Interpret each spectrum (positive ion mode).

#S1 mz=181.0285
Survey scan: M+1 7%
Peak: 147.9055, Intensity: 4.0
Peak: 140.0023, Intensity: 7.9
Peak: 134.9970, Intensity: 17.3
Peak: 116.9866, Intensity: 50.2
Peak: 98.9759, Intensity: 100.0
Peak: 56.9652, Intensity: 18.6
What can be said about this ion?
Likely inorganic or metal-containing ion. It comes off at 5.0 min. Energy setting: 35.

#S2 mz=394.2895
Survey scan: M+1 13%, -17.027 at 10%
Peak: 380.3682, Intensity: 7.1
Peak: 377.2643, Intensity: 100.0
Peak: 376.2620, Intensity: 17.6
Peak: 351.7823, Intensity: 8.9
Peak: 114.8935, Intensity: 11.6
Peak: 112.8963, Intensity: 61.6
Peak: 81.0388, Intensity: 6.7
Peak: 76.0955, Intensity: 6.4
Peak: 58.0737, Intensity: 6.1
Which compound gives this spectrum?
Tentative composition C21H37N4O3+. What was isolated is the M+1 isotope of that ion. It comes off at 5.0 min. Energy setting: 35.

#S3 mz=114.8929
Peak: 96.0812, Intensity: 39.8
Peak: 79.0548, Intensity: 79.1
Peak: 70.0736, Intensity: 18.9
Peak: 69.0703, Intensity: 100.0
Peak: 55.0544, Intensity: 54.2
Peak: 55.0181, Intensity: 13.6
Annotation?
Unassigned. The spectrum may be mixed. It comes off at 5.0 min. Energy setting: 35.

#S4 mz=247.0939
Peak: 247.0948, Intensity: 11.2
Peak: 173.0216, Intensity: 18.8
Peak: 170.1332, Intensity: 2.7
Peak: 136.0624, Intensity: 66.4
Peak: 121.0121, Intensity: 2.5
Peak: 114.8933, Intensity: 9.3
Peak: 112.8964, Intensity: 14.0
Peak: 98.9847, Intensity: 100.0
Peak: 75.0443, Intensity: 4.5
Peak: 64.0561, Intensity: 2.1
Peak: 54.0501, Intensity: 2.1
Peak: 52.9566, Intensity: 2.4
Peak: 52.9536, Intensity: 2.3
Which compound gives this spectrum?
The ion is C10H11N6O2+. A better scan would help confirm this. Much of the strong signal is not assigned to this ion. The spectrum may be mixed. It comes off at 5.0 min. Energy setting: 35.

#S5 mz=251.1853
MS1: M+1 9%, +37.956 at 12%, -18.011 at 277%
Peak: 240.2156, Intensity: 5.4
Peak: 211.8341, Intensity: 4.9
Peak: 153.9023, Intensity: 5.8
Peak: 148.1327, Intensity: 4.9
Peak: 79.0777, Intensity: 5.0
Peak: 67.9469, Intensity: 4.9
Peak: 59.0496, Intensity: 100.0 "C3H7O+"
Peak: 57.0338, Intensity: 15.6 "C3H5O+"
What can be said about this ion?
Tentatively Tetrapropylene glycol, CC(O)COC(C)COC(C)COC(C)CO (C12H26O5, [M+H]+). It comes off at 5.0 min. Energy setting: 35.
Chance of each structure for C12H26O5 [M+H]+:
- Tetrapropylene glycol, CC(O)COC(C)COC(C)COC(C)CO, p=66%
- CC(O)COC(C)COCC(C)OCC(C)O, p=3%
- none of these, p=31%

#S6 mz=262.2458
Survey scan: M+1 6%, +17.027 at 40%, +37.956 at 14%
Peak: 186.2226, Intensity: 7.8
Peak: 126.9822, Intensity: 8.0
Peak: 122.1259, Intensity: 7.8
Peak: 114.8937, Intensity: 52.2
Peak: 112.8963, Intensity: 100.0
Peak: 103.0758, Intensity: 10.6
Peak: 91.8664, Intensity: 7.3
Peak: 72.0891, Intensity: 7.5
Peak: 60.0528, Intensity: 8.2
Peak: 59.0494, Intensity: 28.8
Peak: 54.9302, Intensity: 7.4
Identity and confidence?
The ion is C15H33O3+. What was isolated is the M+1 isotope of that ion. It comes off at 5.0 min. Energy setting: 35.

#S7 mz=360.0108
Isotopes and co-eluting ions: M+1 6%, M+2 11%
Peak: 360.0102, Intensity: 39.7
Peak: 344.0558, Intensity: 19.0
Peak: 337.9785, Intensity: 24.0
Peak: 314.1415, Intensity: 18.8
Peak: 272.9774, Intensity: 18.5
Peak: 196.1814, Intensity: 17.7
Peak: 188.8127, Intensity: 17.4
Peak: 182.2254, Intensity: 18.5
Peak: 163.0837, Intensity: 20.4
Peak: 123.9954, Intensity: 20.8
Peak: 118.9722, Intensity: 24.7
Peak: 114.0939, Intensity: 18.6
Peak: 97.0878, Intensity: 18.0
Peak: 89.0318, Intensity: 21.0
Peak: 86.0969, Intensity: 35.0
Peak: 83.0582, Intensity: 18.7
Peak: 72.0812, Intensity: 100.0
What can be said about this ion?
No annotation. It comes off at 5.0 min. Energy setting: 35.

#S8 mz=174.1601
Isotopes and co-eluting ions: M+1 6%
Peak: 174.1607, Intensity: 16.3 "precursor"
Peak: 156.1500, Intensity: 11.2 "C8H18N3+ loss of H2O"
Peak: 132.0813, Intensity: 8.7
Peak: 114.9922, Intensity: 8.8
Peak: 100.0762, Intensity: 100.0 "C5H10NO+ loss of C3H10N2"
Peak: 87.1002, Intensity: 11.0
Peak: 83.0855, Intensity: 9.4 "C6H11+ loss of C2H9N3O"
Peak: 74.0787, Intensity: 9.1
Peak: 67.8996, Intensity: 7.7
Peak: 58.0654, Intensity: 9.6 "C3H8N+"
What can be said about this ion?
Tentatively N-[3-(3-aminopropylamino)propyl]acetamide, CC(=O)NCCCNCCCN or a related isomer (C8H19N3O, [M+H]+). It comes off at 5.0 min. Energy setting: 35.
Chance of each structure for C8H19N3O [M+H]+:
- N-[3-(3-aminopropylamino)propyl]acetamide, CC(=O)NCCCNCCCN, p=36%
- none of these, p=64%

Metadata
Organism: Vibrio cholerae
Instrument: Thermo Fusion Orbitrap
Sample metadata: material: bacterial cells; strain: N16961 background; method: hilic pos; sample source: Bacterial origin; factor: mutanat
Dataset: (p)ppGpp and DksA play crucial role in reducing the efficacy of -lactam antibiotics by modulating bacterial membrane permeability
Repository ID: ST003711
